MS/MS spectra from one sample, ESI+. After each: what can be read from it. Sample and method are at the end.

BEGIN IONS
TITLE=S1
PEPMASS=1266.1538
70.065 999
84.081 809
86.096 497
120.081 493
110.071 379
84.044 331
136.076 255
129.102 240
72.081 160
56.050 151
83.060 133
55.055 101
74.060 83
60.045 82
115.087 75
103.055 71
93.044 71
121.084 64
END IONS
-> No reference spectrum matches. No confident formula. Small ions: 136.076 C8H10NO+, 129.102 C6H13N2O+, 120.081 C8H10N+, 115.087 C5H11N2O+, 110.071 C5H8N3+, 103.055 C8H7+, 93.044 C5H5N2+, 86.096 C5H12N+, 84.081 C5H10N+, 84.044 C4H6NO+, 83.060 C4H7N2+, 74.060 C3H8NO+, 72.081 C4H10N+, 70.065 C4H8N+, 60.045 C2H6NO+, 56.050 C3H6N+, 55.055 C4H7+. Possible markers: 136.076 (tyrosine immonium), 120.081 (phenylalanine immonium), 110.071 (histidine immonium). tR 289 s.

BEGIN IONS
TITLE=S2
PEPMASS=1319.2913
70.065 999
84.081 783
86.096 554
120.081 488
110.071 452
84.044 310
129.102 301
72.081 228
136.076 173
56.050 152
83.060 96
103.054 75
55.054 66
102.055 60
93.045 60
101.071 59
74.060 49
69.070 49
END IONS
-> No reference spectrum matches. No confident formula. Small ions: 136.076 C8H10NO+, 129.102 C6H13N2O+, 120.081 C8H10N+, 110.071 C5H8N3+, 103.054 C8H7+, 102.055 C4H8NO2+, 101.071 C4H9N2O+, 93.045 C5H5N2+, 86.096 C5H12N+, 84.081 C5H10N+, 84.044 C4H6NO+, 83.060 C4H7N2+, 72.081 C4H10N+, 70.065 C4H8N+, 56.050 C3H6N+, 55.054 C4H7+. Possible markers: 136.076 (tyrosine immonium), 120.081 (phenylalanine immonium), 110.071 (histidine immonium). tR 291 s.

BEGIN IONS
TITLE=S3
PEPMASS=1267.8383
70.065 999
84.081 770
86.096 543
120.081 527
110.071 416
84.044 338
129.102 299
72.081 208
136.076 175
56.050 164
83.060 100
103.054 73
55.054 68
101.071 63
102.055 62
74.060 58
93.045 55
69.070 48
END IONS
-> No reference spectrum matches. No confident formula. Small ions: 136.076 C8H10NO+, 129.102 C6H13N2O+, 120.081 C8H10N+, 110.071 C5H8N3+, 103.054 C8H7+, 102.055 C4H8NO2+, 101.071 C4H9N2O+, 93.045 C5H5N2+, 86.096 C5H12N+, 84.081 C5H10N+, 84.044 C4H6NO+, 83.060 C4H7N2+, 74.060 C3H8NO+, 72.081 C4H10N+, 70.065 C4H8N+, 56.050 C3H6N+, 55.054 C4H7+. Possible markers: 136.076 (tyrosine immonium), 120.081 (phenylalanine immonium), 110.071 (histidine immonium). tR 291 s.

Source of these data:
Sample origin: Mus musculus
Instrument: Q Exactive
Study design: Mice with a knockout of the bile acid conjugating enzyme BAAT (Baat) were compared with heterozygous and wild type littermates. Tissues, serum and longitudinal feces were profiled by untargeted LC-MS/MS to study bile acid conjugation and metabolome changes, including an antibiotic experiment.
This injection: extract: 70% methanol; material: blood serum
Project: BAAT knockout mouse metabolome
Accession: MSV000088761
